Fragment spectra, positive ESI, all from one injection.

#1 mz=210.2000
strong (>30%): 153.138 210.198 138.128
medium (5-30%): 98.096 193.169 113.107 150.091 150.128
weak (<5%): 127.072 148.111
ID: Unknown. RT = 11.0 min

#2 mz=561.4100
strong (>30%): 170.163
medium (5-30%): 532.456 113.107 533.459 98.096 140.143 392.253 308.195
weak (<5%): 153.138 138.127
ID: Fragments with one fitting formula: 140.143 C9H18N+, 113.107 C6H13N2+, 98.096 C6H12N+. RT = 11.0 min

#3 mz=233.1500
strong (>30%): 233.153 [C15H21O2+ (precursor)] 215.143 [C15H19O+ (loss of H2O)]
medium (5-30%): 149.059 [C9H9O2+ (loss of C6H12)] 205.122 [C13H17O2+ (loss of C2H4)] 135.080 [C9H11O+ (loss of C6H10O)]
weak (<5%): 177.091 [C11H13O2+ (loss of C4H8)] 187.111 [C13H15O+ (loss of C2H6O)] 191.106 [C12H15O2+ (loss of C3H6)] 187.148 [C14H19+ (loss of CH2O2)] 177.164 [C13H21+ (loss of C2O2)]
ID: Likely formula C15H20O2 ([M+H]+, ion C15H21O2+). RT = 11.0 min

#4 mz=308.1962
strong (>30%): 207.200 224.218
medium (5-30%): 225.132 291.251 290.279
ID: Tentative composition C16H26N3O3+. This scan alone may not settle the call. RT = 11.0 min

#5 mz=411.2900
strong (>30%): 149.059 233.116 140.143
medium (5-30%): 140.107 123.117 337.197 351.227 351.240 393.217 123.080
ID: Fragments with one fitting formula: 140.143 C9H18N+, 140.107 C8H14NO+, 123.117 C9H15+. RT = 11.1 min

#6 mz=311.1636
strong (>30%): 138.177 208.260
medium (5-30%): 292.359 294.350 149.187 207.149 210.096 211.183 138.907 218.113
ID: The ion is C20H23O3+. This scan alone may not settle the call. RT = 11.2 min

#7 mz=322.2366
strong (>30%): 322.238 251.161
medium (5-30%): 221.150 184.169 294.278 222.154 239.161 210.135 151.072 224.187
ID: Tentative composition C19H32NO3+. This scan alone may not settle the call. RT = 11.3 min

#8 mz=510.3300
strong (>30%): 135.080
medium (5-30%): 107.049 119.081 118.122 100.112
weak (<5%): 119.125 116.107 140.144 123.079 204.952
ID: Fragments with one fitting formula: 119.081 C4H11N2O2+, 118.122 C6H16NO+, 100.112 C6H14N+. RT = 11.3 min

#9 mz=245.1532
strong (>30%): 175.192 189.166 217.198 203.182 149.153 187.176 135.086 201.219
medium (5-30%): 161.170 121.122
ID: The ion is C16H21O2+. This scan alone may not settle the call. Some main peaks are unassigned, so the spectrum may be mixed. RT = 11.4 min

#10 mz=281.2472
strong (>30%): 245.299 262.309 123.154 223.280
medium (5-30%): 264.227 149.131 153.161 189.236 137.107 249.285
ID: Tentative composition C18H33O2+. Some main peaks are unassigned, so the spectrum may be mixed. RT = 11.4 min

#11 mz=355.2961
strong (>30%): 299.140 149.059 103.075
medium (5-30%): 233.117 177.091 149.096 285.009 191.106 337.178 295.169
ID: Unassigned. RT = 11.4 min

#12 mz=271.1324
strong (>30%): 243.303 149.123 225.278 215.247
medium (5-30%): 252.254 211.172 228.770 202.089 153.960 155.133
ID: The ion is C17H19O3+. This scan alone may not settle the call. Some main peaks are unassigned, so the spectrum may be mixed. RT = 11.4 min

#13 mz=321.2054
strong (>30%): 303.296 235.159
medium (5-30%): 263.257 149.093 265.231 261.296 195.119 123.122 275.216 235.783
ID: Tentative composition C19H29O4+. This scan alone may not settle the call. Some main peaks are unassigned, so the spectrum may be mixed. RT = 11.5 min

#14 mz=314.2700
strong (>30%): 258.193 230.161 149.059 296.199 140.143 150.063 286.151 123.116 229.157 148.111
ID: Fragments with one fitting formula: 140.143 C9H18N+, 123.116 C9H15+. RT = 11.5 min

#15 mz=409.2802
strong (>30%): 149.059 [C9H9O2+] 96.081 [C6H10N+] 254.172 [C12H22N4O2+•] 140.107 [C8H14NO+] 409.285 [C21H37N4O4+ (precursor)] 296.218 [C15H28N4O2+•] 121.028 [C7H5O2+] 140.143 [C9H18N+] 195.137 [C12H19O2+]
medium (5-30%): 109.101 [C8H13+]
ID: Tentative composition C21H37N4O4+. Another ion of the same compound would help confirm this. RT = 11.5 min

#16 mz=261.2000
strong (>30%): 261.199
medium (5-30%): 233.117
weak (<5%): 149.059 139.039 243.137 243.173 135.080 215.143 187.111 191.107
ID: No annotation. RT = 11.6 min

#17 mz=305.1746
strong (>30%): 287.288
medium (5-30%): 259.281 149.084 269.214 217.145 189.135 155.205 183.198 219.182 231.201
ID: The ion is C18H25O4+. This scan alone may not settle the call. Some main peaks are unassigned, so the spectrum may be mixed. RT = 11.7 min

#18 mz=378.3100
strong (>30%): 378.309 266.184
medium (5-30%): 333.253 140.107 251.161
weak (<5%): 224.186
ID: Neutral losses: C2H7N to 333.253. Tentative formulas, best first: C22H40N3O2+ (85% of fragment height). If right, neutral C22H39N3O2, [M+H]+. Under C22H40N3O2+: assigned ions: 333.253 C20H33N2O2+, 266.184 C14H24N3O2+, 140.107 C8H14NO+. RT = 11.7 min

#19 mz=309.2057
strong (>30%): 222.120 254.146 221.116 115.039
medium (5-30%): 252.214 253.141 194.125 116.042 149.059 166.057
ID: The ion is C18H29O4+. This scan alone may not settle the call. Some main peaks are unassigned, so the spectrum may be mixed. RT = 11.7 min

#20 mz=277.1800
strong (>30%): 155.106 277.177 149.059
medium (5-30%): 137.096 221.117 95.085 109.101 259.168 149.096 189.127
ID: Neutral losses: C4H8 to 221.117. Tentative formulas, best first: C17H25O3+ (93% of fragment height). Under C17H25O3+: fragments: 259.168 C17H23O2+, 221.117 C13H17O3+, 189.127 C13H17O+, 155.106 C9H15O2+, 149.096 C10H13O+, 149.059 C9H9O2+, 137.096 C9H13O+, 109.101 C8H13+, 95.085 C7H11+. RT = 11.8 min

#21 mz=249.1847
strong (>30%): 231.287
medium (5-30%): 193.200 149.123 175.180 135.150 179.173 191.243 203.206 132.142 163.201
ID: The ion is C16H25O2+. This scan alone may not settle the call. Some main peaks are unassigned, so the spectrum may be mixed. RT = 11.8 min

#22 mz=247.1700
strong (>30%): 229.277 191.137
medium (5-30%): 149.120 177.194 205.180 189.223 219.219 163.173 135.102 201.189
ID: The ion is C16H23O2+. This scan alone may not settle the call. Some main peaks are unassigned, so the spectrum may be mixed. RT = 11.9 min

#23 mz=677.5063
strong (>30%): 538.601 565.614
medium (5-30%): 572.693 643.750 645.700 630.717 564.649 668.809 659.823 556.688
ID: Likely inorganic or metal-containing ion. RT = 12.0 min

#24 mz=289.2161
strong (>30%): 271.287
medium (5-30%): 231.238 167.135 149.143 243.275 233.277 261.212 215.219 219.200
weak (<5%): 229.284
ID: The ion is C19H29O2+. This scan alone may not settle the call. Some main peaks are unassigned, so the spectrum may be mixed. RT = 12.0 min

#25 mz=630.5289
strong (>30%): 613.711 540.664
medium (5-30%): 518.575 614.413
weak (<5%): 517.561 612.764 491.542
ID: Likely inorganic or metal-containing ion. This scan alone may not settle the call. RT = 12.0 min

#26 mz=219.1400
strong (>30%): 219.137 [C14H19O2+ (precursor)]
medium (5-30%): 149.059 [C9H9O2+ (loss of C5H10)] 201.127 [C14H17O+ (loss of H2O)] 173.096 [C12H13O+ (loss of C2H6O)]
weak (<5%): 97.065 [C6H9O+] 135.080 [C9H11O+ (loss of C5H8O)] 145.064 [C10H9O+ (loss of C4H10O)] 121.028 [C7H5O2+ (loss of C7H14)] 191.106 [C12H15O2+ (loss of C2H4)] 177.091 [C11H13O2+ (loss of C3H6)]
ID: Likely formula C14H18O2 ([M+H]+, ion C14H19O2+). RT = 12.1 min

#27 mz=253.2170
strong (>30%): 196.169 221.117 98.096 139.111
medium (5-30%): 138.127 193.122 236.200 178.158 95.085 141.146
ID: Fragments with one fitting formula: 95.085 C7H11+. RT = 12.1 min

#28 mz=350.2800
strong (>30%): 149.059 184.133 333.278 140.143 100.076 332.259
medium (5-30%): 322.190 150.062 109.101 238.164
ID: Fragments with one fitting formula: 140.143 C9H18N+, 109.101 C8H13+. RT = 12.1 min

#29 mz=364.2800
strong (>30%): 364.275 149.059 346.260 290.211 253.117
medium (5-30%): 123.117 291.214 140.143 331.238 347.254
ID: Neutral losses: NH3 to 347.254. Fragments with one fitting formula: 140.143 C9H18N+, 123.117 C9H15+. RT = 12.2 min

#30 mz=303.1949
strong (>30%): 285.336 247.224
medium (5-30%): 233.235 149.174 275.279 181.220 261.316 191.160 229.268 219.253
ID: The ion is C19H27O3+. This scan alone may not settle the call. Some main peaks are unassigned, so the spectrum may be mixed. RT = 12.2 min

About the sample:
Sample origin: Homo sapiens
Mass spectrometer: LTQ Orbitrap Velos
Preparation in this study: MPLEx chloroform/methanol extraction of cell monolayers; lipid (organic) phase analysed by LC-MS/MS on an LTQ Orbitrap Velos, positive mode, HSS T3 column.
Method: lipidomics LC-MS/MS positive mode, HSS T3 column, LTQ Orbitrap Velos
Time: 12 h
Treatment: mock infection
Material: primary human airway epithelial cells
Title: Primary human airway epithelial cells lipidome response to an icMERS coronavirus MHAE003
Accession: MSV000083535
